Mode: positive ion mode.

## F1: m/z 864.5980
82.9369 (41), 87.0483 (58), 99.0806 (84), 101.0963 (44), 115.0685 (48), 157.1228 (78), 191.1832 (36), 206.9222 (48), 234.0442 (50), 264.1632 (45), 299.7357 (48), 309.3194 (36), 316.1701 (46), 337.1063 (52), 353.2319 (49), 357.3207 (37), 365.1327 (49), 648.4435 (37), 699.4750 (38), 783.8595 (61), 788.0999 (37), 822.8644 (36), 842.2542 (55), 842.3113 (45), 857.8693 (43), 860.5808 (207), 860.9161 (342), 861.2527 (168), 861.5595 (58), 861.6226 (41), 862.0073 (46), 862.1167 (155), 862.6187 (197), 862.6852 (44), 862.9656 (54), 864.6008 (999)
Low-mass fragments fit 157.1228 C9H17O2+, 101.0963 C6H13O+, 99.0806 C6H11O+. Formula: undetermined. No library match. Observed at 9.9 min.

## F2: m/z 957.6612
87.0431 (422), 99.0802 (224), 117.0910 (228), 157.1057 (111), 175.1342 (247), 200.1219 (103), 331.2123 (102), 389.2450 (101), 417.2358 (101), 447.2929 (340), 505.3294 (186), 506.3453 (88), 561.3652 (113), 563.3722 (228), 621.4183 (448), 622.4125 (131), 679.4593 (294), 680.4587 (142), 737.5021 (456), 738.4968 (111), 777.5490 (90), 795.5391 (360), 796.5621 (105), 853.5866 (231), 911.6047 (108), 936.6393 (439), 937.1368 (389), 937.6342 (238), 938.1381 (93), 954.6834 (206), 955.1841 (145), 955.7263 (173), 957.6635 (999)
Low-mass fragments fit 117.0910 C6H13O2+, 87.0431 C4H7O2+. Formula: undetermined. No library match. Observed at 9.9 min.

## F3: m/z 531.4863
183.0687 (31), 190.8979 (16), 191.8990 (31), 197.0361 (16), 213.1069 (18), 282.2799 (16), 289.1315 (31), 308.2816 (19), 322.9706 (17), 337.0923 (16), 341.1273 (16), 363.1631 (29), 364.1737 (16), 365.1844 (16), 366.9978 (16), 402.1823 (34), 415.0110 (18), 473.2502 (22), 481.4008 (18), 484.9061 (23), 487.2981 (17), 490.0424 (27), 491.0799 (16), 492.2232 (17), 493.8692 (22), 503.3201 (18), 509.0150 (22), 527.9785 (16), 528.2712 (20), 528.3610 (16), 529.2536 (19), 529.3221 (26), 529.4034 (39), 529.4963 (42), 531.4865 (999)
Ion formula C32H64N2NaO2+; adduct and structure open. This ion alone may not settle the call. Observed at 9.7 min.

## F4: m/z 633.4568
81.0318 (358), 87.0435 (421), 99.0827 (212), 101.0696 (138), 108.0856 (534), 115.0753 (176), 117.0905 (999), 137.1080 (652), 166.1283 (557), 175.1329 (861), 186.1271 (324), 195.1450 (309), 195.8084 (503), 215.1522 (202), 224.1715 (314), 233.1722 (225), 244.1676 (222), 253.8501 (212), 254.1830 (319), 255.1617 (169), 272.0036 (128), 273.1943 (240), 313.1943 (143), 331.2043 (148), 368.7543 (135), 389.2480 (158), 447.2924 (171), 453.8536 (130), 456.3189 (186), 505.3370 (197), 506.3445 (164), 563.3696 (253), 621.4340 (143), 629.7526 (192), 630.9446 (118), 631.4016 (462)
Low-mass fragments fit 137.1080 C8H13N2+, 115.0753 C6H11O2+, 87.0435 C4H7O2+. Formula: undetermined. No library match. Observed at 9.8 min.

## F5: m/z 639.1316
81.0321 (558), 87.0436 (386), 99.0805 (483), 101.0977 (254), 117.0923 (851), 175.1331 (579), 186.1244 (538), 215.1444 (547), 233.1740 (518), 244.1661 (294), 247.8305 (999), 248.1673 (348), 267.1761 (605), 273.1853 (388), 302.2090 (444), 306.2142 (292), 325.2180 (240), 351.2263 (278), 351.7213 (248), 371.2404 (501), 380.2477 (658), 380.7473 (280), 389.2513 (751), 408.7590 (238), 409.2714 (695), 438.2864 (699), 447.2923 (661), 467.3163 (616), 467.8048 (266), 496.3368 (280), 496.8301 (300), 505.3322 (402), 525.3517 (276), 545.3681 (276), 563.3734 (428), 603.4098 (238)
Low-mass fragments fit 99.0805 C6H11O+, 87.0436 C4H7O2+. Formula: undetermined. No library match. Observed at 9.8 min.

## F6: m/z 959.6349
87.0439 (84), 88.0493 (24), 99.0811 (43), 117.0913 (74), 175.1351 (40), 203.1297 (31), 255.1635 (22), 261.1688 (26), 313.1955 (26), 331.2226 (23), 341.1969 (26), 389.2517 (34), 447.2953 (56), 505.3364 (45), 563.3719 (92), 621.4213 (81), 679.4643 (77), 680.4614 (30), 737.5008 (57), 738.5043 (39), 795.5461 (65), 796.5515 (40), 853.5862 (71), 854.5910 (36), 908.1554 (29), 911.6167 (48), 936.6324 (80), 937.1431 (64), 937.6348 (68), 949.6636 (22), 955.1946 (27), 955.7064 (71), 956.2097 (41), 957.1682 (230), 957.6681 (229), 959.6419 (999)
Low-mass fragments fit 117.0913 C6H13O2+, 99.0811 C6H11O+, 87.0439 C4H7O2+. Formula: undetermined. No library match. Observed at 9.9 min.

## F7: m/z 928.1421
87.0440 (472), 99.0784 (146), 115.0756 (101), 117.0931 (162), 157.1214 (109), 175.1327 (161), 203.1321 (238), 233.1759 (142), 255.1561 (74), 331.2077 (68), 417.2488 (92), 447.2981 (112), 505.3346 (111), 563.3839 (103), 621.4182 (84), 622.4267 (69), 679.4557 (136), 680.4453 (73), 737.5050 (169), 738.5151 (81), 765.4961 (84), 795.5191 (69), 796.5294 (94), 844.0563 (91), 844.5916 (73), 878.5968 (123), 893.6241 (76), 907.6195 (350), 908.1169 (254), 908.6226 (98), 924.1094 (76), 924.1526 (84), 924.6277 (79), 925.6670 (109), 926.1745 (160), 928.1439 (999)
Low-mass fragments fit 115.0756 C6H11O2+, 87.0440 C4H7O2+. Formula: undetermined. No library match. Observed at 9.7 min.

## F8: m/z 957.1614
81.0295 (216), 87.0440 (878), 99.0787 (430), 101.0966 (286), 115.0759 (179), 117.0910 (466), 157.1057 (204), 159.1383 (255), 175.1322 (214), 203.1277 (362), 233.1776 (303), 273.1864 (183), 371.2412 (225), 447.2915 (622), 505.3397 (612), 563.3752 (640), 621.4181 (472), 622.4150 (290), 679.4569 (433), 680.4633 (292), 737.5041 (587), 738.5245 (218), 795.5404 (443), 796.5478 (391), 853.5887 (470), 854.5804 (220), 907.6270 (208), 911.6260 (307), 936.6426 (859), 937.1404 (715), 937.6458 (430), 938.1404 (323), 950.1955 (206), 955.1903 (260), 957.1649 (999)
Low-mass fragments fit 159.1383 C9H19O2+, 117.0910 C6H13O2+, 115.0759 C6H11O2+, 101.0966 C6H13O+, 87.0440 C4H7O2+. Formula: undetermined. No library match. Observed at 9.9 min.

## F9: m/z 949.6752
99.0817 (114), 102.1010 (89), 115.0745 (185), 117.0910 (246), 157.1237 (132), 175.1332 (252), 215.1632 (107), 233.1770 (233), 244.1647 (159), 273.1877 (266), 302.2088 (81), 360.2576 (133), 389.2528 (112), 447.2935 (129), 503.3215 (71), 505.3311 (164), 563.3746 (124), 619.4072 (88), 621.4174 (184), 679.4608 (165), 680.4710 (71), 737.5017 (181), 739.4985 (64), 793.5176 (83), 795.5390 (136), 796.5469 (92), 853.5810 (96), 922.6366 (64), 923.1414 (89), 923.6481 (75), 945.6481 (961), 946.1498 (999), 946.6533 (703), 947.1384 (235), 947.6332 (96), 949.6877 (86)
Low-mass fragments fit 117.0910 C6H13O2+. Formula: undetermined. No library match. Observed at 9.7 min.

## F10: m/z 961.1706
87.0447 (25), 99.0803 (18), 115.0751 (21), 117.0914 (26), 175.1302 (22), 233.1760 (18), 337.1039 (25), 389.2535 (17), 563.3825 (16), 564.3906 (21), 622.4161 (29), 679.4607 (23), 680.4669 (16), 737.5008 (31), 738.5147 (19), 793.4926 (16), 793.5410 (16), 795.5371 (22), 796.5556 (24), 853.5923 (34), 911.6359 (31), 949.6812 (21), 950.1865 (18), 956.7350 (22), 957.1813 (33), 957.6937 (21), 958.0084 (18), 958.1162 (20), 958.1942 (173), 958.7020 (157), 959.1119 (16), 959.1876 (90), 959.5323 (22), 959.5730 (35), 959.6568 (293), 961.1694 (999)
Low-mass fragments fit 117.0914 C6H13O2+, 87.0447 C4H7O2+. Formula: undetermined. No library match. Observed at 9.7 min.

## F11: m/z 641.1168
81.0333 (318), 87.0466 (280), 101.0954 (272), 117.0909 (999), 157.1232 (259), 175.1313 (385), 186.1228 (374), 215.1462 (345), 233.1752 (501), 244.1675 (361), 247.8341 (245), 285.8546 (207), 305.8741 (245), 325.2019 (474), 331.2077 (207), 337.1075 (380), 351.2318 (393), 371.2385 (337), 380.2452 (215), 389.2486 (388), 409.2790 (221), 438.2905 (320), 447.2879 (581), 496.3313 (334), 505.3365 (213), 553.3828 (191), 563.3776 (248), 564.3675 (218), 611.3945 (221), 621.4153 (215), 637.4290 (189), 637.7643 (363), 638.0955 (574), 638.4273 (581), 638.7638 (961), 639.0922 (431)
Best ion formula, uncertain: C30H25O16+. A better scan would help confirm this. Some main peaks are unassigned, so the spectrum may be mixed. Observed at 9.7 min.

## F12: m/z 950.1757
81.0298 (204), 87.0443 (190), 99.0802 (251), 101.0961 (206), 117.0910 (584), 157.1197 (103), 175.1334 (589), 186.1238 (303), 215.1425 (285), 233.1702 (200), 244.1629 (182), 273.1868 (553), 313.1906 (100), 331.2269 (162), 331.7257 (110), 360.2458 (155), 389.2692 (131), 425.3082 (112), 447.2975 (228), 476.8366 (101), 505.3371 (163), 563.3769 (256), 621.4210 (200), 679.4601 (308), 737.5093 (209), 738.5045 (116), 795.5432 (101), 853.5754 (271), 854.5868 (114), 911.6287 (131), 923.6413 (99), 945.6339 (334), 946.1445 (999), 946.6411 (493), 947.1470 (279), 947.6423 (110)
Low-mass fragments fit 117.0910 C6H13O2+, 101.0961 C6H13O+, 87.0443 C4H7O2+. Formula: undetermined. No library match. Observed at 9.8 min.

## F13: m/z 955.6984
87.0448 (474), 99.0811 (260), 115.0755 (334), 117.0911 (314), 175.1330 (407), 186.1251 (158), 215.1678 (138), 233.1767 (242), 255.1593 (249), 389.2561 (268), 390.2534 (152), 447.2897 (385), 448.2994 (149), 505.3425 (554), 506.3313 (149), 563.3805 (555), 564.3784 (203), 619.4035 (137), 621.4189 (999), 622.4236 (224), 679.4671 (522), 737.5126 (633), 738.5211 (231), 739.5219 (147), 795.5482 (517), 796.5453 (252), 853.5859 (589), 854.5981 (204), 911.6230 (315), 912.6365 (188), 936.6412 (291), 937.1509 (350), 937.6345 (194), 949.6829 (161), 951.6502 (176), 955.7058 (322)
Low-mass fragments fit 117.0911 C6H13O2+, 115.0755 C6H11O2+, 99.0811 C6H11O+, 87.0448 C4H7O2+. Formula: undetermined. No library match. Observed at 9.8 min.

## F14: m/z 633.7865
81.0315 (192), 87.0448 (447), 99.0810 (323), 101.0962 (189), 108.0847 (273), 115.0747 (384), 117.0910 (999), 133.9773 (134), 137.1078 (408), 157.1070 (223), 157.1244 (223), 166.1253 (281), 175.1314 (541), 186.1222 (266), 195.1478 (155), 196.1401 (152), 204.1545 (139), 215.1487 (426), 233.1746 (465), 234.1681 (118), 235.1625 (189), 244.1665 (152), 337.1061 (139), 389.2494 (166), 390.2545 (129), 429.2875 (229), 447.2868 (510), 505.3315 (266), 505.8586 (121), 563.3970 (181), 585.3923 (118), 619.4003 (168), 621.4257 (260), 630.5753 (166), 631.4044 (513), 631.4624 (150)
Low-mass fragments fit 137.1078 C8H13N2+, 117.0910 C6H13O2+, 101.0962 C6H13O+, 99.0810 C6H11O+, 87.0448 C4H7O2+. Formula: undetermined. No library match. Observed at 9.8 min.

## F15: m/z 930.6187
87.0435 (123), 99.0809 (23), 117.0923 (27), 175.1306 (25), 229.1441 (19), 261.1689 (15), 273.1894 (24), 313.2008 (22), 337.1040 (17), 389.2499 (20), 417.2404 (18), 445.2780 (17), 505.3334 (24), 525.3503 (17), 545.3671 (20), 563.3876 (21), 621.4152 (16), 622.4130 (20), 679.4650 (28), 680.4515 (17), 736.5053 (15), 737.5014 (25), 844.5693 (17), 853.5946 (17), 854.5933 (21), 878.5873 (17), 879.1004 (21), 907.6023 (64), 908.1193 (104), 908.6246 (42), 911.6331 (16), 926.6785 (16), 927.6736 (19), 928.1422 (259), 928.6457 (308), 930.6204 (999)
Low-mass fragments fit 99.0809 C6H11O+, 87.0435 C4H7O2+. Formula: undetermined. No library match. Observed at 9.7 min.

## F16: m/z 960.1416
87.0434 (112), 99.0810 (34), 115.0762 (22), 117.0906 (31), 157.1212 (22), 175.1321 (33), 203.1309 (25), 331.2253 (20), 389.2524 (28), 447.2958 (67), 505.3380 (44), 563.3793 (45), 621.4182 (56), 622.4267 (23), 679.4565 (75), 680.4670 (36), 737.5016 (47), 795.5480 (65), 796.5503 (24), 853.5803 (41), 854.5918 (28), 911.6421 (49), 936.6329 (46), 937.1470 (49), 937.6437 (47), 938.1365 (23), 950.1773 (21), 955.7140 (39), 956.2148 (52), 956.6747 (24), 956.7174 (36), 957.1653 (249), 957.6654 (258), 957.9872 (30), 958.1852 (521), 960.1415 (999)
Low-mass fragments fit 99.0810 C6H11O+, 87.0434 C4H7O2+. Formula: undetermined. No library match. Observed at 9.9 min.

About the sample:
Organism or sample type: Homo sapiens
Mass spectrometer: maXis
Run details: material: feces
Dataset: Danone fermentation study
